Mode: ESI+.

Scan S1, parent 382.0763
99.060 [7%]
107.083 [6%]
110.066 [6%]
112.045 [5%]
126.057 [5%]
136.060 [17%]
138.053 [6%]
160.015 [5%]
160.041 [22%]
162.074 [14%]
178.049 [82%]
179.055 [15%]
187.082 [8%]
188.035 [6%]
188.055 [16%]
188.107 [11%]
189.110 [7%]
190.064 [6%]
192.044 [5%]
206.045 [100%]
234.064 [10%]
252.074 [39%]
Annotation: Ion formula probably C16H16NO10+. This scan alone may not settle the call. Eluted at 1.0 min.

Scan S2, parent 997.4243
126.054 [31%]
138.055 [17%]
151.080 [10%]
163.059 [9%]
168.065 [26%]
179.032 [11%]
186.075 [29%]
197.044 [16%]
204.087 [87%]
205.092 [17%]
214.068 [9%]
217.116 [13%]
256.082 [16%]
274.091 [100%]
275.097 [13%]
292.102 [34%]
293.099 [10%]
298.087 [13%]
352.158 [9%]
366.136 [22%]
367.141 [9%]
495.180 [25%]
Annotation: Low-mass fragments fit 168.065 C8H10NO3+, 163.059 C6H11O5+, 138.055 C7H8NO2+, 126.054 C6H8NO2+. No formula scored well. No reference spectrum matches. Eluted at 1.7 min.

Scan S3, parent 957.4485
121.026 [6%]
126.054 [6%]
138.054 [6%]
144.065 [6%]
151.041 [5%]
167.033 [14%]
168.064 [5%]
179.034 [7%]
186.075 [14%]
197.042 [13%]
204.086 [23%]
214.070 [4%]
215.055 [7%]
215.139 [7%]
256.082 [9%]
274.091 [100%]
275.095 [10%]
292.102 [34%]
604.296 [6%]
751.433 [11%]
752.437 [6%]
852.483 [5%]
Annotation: Low-mass fragments fit 144.065 C6H10NO3+, 138.054 C7H8NO2+, 126.054 C6H8NO2+. No formula scored well. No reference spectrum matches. Eluted at 1.9 min.

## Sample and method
Sample origin: Mus musculus
Acquired on: impact
Genotype: ApoE knockout
Material: feces
Data set: ApoE-Knockout Mice Hypoxia Antibiotics
MassIVE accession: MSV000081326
